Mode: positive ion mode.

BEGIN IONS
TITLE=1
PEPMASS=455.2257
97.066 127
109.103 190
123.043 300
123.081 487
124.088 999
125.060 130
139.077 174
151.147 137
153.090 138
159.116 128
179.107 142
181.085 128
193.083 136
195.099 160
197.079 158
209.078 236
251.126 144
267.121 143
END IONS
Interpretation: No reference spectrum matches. No confident formula. Small ions: 159.116 C12H15+, 125.060 C7H9O2+, 97.066 C6H9O+. RT = 705 s

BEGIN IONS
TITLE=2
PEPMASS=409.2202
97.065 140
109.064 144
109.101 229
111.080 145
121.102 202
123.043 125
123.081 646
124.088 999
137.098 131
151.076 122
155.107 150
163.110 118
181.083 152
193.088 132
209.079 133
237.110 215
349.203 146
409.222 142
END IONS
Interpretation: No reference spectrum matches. No confident formula. Small ions: 155.107 C9H15O2+, 121.102 C9H13+, 109.101 C8H13+. RT = 678 s

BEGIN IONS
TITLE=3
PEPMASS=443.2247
121.062 364 C6H10NaO+
123.042 999
137.058 301
165.052 280 C7H10NaO3+
177.087 413
179.068 333 C8H12NaO3+
181.085 539
183.063 447 C7H12NaO4+
195.100 354
197.080 421
223.095 282 C10H16NaO4+
235.130 247 C12H20NaO3+
237.111 527
237.148 537
251.126 346 C12H20NaO4+
255.120 946
311.147 345 C14H24NaO6+
443.227 353 precursor
END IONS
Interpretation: Tentative composition C20H36NaO9+. This scan alone may not settle the call. RT = 743 s

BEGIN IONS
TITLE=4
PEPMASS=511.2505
123.042 999
137.058 405
163.075 339 C10H11O2+
179.066 352 C5H11N2O5+
181.083 681
183.062 382
195.099 377
197.077 452
209.078 902
223.094 388 C8H11N6O2+
237.109 521
251.127 500 C10H15N6O2+
253.140 356
265.104 313
267.119 479 C9H19N2O7+
283.118 310 C14H19O6+
295.152 315
511.251 384 precursor
END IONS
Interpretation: Tentative composition C22H35N6O8+. This spectrum alone may not be enough to confirm it. RT = 766 s.
Ranked candidates for C22H34N6O8 [M+H]+: CC(NC(=O)C1CCCN1C(=O)CNC(=O)C1CC(O)CN1C(=O)C1CCCN1C(=O)CN)C(=O)O, p=0.45 | something else, p=0.55

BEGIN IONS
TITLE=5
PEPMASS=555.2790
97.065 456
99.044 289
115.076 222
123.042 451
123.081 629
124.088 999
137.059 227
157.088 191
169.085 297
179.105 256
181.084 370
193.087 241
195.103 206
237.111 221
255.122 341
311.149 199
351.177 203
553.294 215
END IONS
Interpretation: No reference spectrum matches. No confident formula. Small ions: 97.065 C6H9O+. RT = 703 s

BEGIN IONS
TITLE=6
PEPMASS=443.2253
97.066 260
109.066 233
115.078 214
121.101 249 C9H13+
123.042 441
123.081 854
124.087 999
125.093 214
137.097 274 C9H13O+
139.073 175 C6H12NaO2+
179.103 247
181.084 423
209.082 226
235.131 175 C12H20NaO3+
237.113 199
251.125 191 C12H20NaO4+
255.120 311
443.226 177 precursor
END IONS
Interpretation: Tentative composition C20H36NaO9+. This ion alone may not settle the call. RT = 709 s

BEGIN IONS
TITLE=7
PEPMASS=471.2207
121.062 204 C6H10NaO+
123.043 999
137.058 357
165.052 200 C7H10NaO3+
179.066 237
181.084 619
183.065 200 C9H11O4+
195.099 335
197.080 374
209.079 680
221.114 226 C11H18NaO3+
223.096 513 C10H16NaO4+
251.129 204 C14H19O4+
255.121 483
267.123 488 C14H19O5+
281.137 227 C13H22NaO5+
469.237 294
471.224 218 precursor
END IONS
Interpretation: Tentative composition C21H36NaO10+. This ion alone may not settle the call. RT = 766 s

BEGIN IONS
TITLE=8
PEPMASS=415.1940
123.042 510
125.021 135 C4H6NaO3+
179.068 153 C8H12NaO3+
181.085 140
183.063 229 C7H12NaO4+
193.083 153
195.100 128
197.082 142
207.102 135 C12H15O3+
209.079 999
211.094 119 C9H16NaO4+
223.095 272 C10H16NaO4+
237.109 147
255.121 677
267.117 256
283.114 170 C12H20NaO6+
285.129 111
415.197 250 precursor
END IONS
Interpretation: Tentative composition C18H32NaO9+. This ion alone may not settle the call. RT = 762 s

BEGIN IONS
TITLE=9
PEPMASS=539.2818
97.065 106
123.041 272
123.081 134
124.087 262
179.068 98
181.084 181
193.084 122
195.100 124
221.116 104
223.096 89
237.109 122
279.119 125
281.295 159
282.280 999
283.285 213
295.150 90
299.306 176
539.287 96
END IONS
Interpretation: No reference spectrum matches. No confident formula. Small ions: 124.087 C6H10N3+. RT = 726 s

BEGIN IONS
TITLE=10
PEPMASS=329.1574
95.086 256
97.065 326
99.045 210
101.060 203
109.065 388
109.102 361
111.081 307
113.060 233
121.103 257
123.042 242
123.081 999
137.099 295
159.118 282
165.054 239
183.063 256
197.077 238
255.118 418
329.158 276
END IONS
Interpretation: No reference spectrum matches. No confident formula. Small ions: 159.118 C12H15+, 113.060 C6H9O2+, 111.081 C7H11O+, 109.102 C8H13+, 109.065 C7H9O+, 101.060 C5H9O2+, 99.045 C5H7O2+, 97.065 C6H9O+, 95.086 C7H11+. RT = 682 s

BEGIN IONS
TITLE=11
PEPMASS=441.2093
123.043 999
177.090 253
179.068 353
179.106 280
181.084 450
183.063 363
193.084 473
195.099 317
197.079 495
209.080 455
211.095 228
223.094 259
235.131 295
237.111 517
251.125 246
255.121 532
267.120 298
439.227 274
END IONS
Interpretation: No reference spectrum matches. Formula candidates: C20H34NaO9+, score 0.14. RT = 751 s

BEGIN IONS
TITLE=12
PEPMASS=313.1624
97.064 66
121.063 170 C6H10NaO+
123.042 393
123.081 153
125.021 107 C4H6NaO3+
179.068 184 C8H12NaO3+
181.084 999
183.063 476 C7H12NaO4+
197.078 81
223.094 118 C10H16NaO4+ loss of C4H10O2
237.111 66
253.142 135 C12H22NaO4+ loss of C2H4O2
254.143 84
255.116 117
283.113 105
311.147 87
311.184 173
313.162 235 precursor
END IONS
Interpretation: Likely formula C14H26O6 ([M+Na]+, ion C14H26NaO6+). RT = 758 s

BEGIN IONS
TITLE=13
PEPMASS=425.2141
97.066 201 C6H9O+
99.045 136 C5H7O2+
109.064 97
109.102 97 C8H13+
121.064 100 C8H9O+
123.043 252
123.081 393
124.087 999
137.098 160
139.075 141 C8H11O2+
149.097 107 C10H13O+
149.132 106
151.075 111 C9H11O2+
179.109 106
181.082 157
183.063 124 C7H12NaO4+
237.109 151
425.212 99 precursor
END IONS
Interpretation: Likely formula C20H34O8 ([M+Na]+, ion C20H34NaO8+). This scan alone may not settle the call. RT = 695 s

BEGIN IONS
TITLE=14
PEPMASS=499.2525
97.065 271 C6H9O+
111.082 209
115.076 200 C6H11O2+
121.100 247
123.043 633
123.080 578
124.087 999
137.096 275 C9H13O+
139.076 246 C8H11O2+
151.075 213 C9H11O2+
169.088 187
177.089 288 C9H14NaO2+
179.106 187 C9H16NaO2+
181.085 420
195.100 407
209.078 216
223.094 188 C10H16NaO4+
255.119 295
END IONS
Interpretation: Tentative composition C23H40NaO10+. RT = 701 s

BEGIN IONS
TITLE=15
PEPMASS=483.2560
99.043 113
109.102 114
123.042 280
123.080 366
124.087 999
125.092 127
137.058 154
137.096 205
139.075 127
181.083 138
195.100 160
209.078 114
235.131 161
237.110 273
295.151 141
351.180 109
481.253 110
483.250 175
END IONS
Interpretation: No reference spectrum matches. No confident formula. Small ions: 124.087 C6H10N3+, 109.102 C8H13+. RT = 709 s

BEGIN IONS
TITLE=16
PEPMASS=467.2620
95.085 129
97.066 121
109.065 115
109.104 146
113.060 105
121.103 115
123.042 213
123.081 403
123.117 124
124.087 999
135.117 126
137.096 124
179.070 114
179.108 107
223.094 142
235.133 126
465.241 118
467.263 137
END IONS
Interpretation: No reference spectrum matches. Formula candidates: C21H35N6O6+, score 0.31. Small ions: 135.117 C10H15+, 124.087 C6H10N3+, 123.117 C9H15+. RT = 688 s

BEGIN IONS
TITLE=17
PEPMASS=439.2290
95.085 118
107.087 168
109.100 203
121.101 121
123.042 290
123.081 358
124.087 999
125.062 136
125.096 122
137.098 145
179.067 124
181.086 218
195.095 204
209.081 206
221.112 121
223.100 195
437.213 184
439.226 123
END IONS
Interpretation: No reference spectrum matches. No confident formula. Small ions: 124.087 C6H10N3+, 121.101 C9H13+, 95.085 C7H11+. RT = 716 s

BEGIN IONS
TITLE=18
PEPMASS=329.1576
107.085 96
109.063 100 C5H10NaO+
111.080 75 C7H11O+
121.063 166 C6H10NaO+
123.042 467
123.080 157
125.021 172 C4H6NaO3+
137.059 312
139.072 95
165.053 161 C7H10NaO3+
181.083 380
183.062 569
184.066 88
195.099 113
197.081 637
225.071 99
255.121 999
329.159 313 precursor
END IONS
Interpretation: Likely formula C14H26O7 ([M+Na]+, ion C14H26NaO7+). RT = 738 s

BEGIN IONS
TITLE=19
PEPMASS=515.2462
123.042 999
137.057 484
181.083 610
193.084 230 C7H9N6O+
195.100 370
197.079 405
209.079 292
221.115 294 C9H13N6O+
223.094 241
237.110 459
253.104 286
255.121 670
267.119 323
271.115 203
311.147 225
325.161 260 C12H25N2O8+
513.260 268
515.248 195 precursor
END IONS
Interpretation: Tentative composition C21H35N6O9+. This spectrum alone may not be enough to confirm it. RT = 750 s

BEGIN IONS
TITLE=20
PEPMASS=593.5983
97.065 92 C6H9O+
109.101 40
113.061 44 C6H9O2+
121.101 35
123.041 41
123.081 117
123.118 40 C9H15+
124.087 79
137.094 52
151.147 35
181.123 36
255.123 45
309.327 229 C20H41N2+
310.312 999 C20H40NO+
311.313 193
327.338 279 C20H43N2O+
328.339 74
593.594 61 precursor
END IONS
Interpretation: Likely CCCCCCCCCCCCCCCCCC(=O)NCCNC(=O)CCCCCCCCCCCCCCCCC or a close isomer (C38H76N2O2, [M+H]+). Class: Fatty Acyls. RT = 685 s.
Ranked candidates for C38H76N2O2 [M+H]+: CCCCCCCCCCCCCCCCCC(=O)NCCNC(=O)CCCCCCCCCCCCCCCCC, p=0.71 | something else, p=0.29

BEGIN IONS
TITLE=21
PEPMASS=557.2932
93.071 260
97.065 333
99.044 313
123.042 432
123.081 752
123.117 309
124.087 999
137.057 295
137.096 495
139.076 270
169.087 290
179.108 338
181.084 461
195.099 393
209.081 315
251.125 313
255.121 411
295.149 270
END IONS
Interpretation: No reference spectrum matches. No confident formula. Small ions: 169.087 C9H13O3+, 124.087 C6H10N3+, 123.117 C9H15+, 97.065 C6H9O+. RT = 685 s

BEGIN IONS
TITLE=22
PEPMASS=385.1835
121.063 318 C6H10NaO+
123.043 504
125.022 175 C4H6NaO3+
137.060 173
138.065 126
163.074 123 C8H12NaO2+
165.053 141 C7H10NaO3+
179.068 170 C8H12NaO3+
179.105 141 C9H16NaO2+
181.085 380
183.063 647 C7H12NaO4+
195.099 204
197.079 223
209.079 143
223.093 196 C10H16NaO4+
237.109 191
255.122 999
383.203 145
END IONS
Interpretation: Tentative composition C17H30NaO8+. RT = 740 s

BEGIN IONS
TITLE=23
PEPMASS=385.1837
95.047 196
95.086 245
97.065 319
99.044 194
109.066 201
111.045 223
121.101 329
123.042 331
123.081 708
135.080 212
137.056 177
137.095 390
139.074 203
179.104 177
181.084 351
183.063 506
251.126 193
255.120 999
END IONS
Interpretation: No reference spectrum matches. No confident formula. Small ions: 121.101 C9H13+, 111.045 C6H7O2+, 109.066 C7H9O+, 97.065 C6H9O+, 95.086 C7H11+. RT = 683 s

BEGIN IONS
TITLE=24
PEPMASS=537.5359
123.081 15
124.087 13
281.296 143 C18H37N2+
282.280 999 C18H36NO+
283.283 192
284.287 18
299.307 157 C18H39N2O+
300.310 41
537.535 19 precursor
END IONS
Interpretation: Tentatively N-[2-(hexadecanoylamino)ethyl]hexadecanamide, CCCCCCCCCCCCCCCC(=O)NCCNC(=O)CCCCCCCCCCCCCCC or a related isomer (C34H68N2O2, [M+H]+). Class: Fatty Acyls. RT = 707 s.
Ranked candidates for C34H68N2O2 [M+H]+: N-[2-(hexadecanoylamino)ethyl]hexadecanamide, CCCCCCCCCCCCCCCC(=O)NCCNC(=O)CCCCCCCCCCCCCCC, p=0.68 | something else, p=0.32

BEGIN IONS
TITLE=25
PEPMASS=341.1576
95.047 131 C4H8NaO+
121.063 211 C6H10NaO+
123.041 291
149.058 123 C7H10NaO2+
165.052 118 C7H10NaO3+
179.064 137
181.083 270
183.063 658 C7H12NaO4+
193.082 189
209.079 999
210.082 106
211.096 193 C11H15O4+
235.131 128 C12H20NaO3+
255.124 262
265.104 138 C12H18NaO5+ loss of C3H8O2
339.141 164
339.181 103
341.154 387 precursor
END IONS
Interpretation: Tentative composition C15H26NaO7+. This ion alone may not settle the call. RT = 760 s

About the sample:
Study organism: Homo sapiens
MS platform: maXis
This injection: method: C18 RP-UHPLC, positive polarity, Bruker maXis Impact; extract: ethanol
Data set: CIAO C18-LC-MS/MS Positive Polarity
